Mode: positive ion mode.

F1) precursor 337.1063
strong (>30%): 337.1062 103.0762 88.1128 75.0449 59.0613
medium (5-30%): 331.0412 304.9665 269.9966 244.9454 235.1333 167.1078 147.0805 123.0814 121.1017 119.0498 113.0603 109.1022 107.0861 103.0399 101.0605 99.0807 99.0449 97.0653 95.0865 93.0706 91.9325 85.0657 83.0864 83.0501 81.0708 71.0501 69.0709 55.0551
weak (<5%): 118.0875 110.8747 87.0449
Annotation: Best ion formula, uncertain: C18H18NaO5+. This spectrum alone may not be enough to confirm it. It comes off at 2.0 min.

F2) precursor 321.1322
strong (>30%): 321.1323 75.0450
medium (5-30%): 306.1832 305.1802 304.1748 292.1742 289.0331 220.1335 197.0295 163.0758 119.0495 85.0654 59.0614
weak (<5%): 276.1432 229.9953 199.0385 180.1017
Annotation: Low-mass fragments fit 75.0450 C3H7O2+, 59.0614 C2H7N2+. It comes off at 2.0 min.

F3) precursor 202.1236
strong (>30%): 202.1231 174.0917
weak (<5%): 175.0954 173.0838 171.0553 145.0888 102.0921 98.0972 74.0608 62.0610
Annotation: Tentatively 6-ethoxy-2,4-dimethylquinoline, CCOc1ccc2nc(C)cc(C)c2c1 (C13H15NO, [M+H]+). It comes off at 2.0 min.
Candidates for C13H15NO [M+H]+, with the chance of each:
6-ethoxy-2,4-dimethylquinoline, CCOc1ccc2nc(C)cc(C)c2c1 66%
none of these 34%
Fragment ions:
174.0917 = C11H12NO+ (C2H4 lost)
202.1231 = precursor

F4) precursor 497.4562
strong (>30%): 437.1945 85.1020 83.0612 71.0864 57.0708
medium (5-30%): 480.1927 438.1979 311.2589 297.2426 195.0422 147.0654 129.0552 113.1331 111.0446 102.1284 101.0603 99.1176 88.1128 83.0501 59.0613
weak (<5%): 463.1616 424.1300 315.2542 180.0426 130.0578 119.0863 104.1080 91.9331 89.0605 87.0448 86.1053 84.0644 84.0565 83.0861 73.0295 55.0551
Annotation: Best ion formula, uncertain: C31H61O4+. Much of the strong signal is not assigned to this ion. It comes off at 2.1 min.

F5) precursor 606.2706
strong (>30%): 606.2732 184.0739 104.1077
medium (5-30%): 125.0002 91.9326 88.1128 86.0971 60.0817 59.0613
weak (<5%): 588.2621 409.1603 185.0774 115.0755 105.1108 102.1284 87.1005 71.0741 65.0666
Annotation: Low-mass fragments fit 104.1077 C5H14NO+, 88.1128 C5H14N+, 86.0971 C5H12N+, 60.0817 C3H10N+, 59.0613 C2H7N2+. It comes off at 2.1 min.

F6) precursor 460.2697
strong (>30%): 119.0861
medium (5-30%): 415.2125 135.0809 120.0894 107.0862
weak (<5%): 460.2695 416.2163 281.1391 147.0654 136.0845 133.0650 129.0552 111.0448 91.0549 85.0292 83.0499 69.0344
Annotation: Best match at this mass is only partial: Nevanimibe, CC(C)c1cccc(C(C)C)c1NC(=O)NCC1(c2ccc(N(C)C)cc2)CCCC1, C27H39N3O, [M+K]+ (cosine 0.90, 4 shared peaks). Tentative formulas, best first: C26H38NO6+ 0.64. Under C26H38NO6+: peaks explained: 415.2125 C24H31O6+, 281.1391 C15H21O5+, 135.0809 C9H11O+, 119.0861 C9H11+, 107.0862 C8H11+, 69.0344 C4H5O+. Neutral losses: C2H7N to 415.2125. It comes off at 2.1 min.

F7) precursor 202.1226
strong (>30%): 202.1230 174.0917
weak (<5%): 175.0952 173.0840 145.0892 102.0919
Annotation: Tentatively 6-ethoxy-2,4-dimethylquinoline, CCOc1ccc2nc(C)cc(C)c2c1 (C13H15NO, [M+H]+). Likely class: Quinolines and derivatives. It comes off at 2.2 min.
Candidates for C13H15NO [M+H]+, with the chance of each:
6-ethoxy-2,4-dimethylquinoline, CCOc1ccc2nc(C)cc(C)c2c1 67%
none of these 33%
Fragment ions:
174.0917 = C11H12NO+ (C2H4 lost)
202.1230 = precursor

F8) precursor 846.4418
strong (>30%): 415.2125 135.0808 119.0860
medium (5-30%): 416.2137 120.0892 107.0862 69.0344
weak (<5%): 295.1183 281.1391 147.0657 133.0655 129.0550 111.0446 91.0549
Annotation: Low-mass fragments fit 119.0860 C9H11+, 107.0862 C8H11+, 69.0344 C4H5O+. It comes off at 2.2 min.

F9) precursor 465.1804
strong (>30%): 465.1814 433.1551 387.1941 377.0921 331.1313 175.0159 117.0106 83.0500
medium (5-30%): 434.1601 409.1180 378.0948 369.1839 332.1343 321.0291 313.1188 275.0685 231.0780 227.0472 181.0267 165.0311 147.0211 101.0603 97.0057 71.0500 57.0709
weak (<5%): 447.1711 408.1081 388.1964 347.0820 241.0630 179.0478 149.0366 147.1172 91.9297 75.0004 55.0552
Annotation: Tentative formulas, best first: C20H35O8P2+ 0.41. Neutral losses: CH4O to 433.1551, C4H8 to 409.1180. Low-mass fragments fit 147.1172 C11H15+, 71.0500 C4H7O+, 57.0709 C4H9+. It comes off at 2.2 min.

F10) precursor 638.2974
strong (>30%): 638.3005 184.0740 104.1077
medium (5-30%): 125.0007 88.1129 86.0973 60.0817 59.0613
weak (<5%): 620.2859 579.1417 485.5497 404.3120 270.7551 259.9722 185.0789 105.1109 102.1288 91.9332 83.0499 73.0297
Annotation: Low-mass fragments fit 104.1077 C5H14NO+, 88.1129 C5H14N+, 86.0973 C5H12N+, 60.0817 C3H10N+, 59.0613 C2H7N2+. It comes off at 2.2 min.

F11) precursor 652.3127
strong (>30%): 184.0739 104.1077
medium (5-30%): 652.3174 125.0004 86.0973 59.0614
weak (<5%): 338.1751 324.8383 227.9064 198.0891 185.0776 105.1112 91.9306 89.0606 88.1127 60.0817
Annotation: Low-mass fragments fit 104.1077 C5H14NO+, 86.0973 C5H12N+, 59.0614 C2H7N2+. It comes off at 2.3 min.

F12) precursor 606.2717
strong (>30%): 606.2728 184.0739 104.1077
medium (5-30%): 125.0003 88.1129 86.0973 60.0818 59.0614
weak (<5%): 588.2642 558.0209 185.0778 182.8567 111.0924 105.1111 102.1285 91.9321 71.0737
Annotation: Low-mass fragments fit 104.1077 C5H14NO+, 88.1129 C5H14N+, 86.0973 C5H12N+, 60.0818 C3H10N+, 59.0614 C2H7N2+. It comes off at 2.3 min.

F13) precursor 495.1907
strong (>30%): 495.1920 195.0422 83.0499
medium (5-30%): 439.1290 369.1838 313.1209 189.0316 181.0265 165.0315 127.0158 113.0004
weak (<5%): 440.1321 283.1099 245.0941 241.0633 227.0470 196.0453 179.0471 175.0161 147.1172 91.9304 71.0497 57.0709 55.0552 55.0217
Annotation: Tentative formulas, best first: C21H37O9P2+ 0.22. Neutral losses: C4H8 to 439.1290. It comes off at 2.3 min.

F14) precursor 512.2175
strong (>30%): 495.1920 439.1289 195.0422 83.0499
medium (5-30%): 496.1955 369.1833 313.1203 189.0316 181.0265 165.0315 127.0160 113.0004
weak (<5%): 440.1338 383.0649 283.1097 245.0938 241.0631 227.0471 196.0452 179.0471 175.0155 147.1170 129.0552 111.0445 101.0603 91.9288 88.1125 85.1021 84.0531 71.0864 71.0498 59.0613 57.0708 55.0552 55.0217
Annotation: Tentative formulas, best first: C28H31N3NaO5+ 0.09. Neutral losses: NH3 to 495.1920. It comes off at 2.3 min.

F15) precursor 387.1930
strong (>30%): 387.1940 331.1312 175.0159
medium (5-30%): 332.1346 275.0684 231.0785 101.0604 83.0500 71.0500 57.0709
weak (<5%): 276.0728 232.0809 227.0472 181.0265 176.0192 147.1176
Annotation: Best ion formula, uncertain: C21H27N2O5+. It comes off at 2.3 min.
Fragment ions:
57.0709 = C4H9+
71.0500 = C4H7O+
83.0500 = C5H7O+
101.0604 = C5H9O2+
227.0472 = C12H7N2O3+
231.0785 = C12H11N2O3+
275.0684 = C13H11N2O5+
331.1312 = C17H19N2O5+ (C4H8 lost)
387.1940 = precursor

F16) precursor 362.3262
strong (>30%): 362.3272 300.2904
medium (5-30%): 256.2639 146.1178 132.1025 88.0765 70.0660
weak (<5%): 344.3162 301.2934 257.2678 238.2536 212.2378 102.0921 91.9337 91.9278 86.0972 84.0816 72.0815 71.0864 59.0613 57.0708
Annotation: Tentatively CCCCCCCCCCCCN(CCOCCO)CCOCCO or a related isomer (C20H43NO4, [M+H]+). Likely class: Organonitrogen compounds. It comes off at 2.3 min.
Candidates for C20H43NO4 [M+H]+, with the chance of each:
CCCCCCCCCCCCN(CCOCCO)CCOCCO 56%
none of these 44%
Fragment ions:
57.0708 = C4H9+
70.0660 = C4H8N+
72.0815 = C4H10N+
86.0972 = C5H12N+
88.0765 = C4H10NO+
102.0921 = C5H12NO+
132.1025 = C6H14NO2+
146.1178 = C7H16NO2+
212.2378 = C14H30N+
256.2639 = C16H34NO+
300.2904 = C18H38NO2+ (C2H6O2 lost)
362.3272 = precursor

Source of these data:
Species: Homo sapiens
MS platform: Q-Exactive
Preparation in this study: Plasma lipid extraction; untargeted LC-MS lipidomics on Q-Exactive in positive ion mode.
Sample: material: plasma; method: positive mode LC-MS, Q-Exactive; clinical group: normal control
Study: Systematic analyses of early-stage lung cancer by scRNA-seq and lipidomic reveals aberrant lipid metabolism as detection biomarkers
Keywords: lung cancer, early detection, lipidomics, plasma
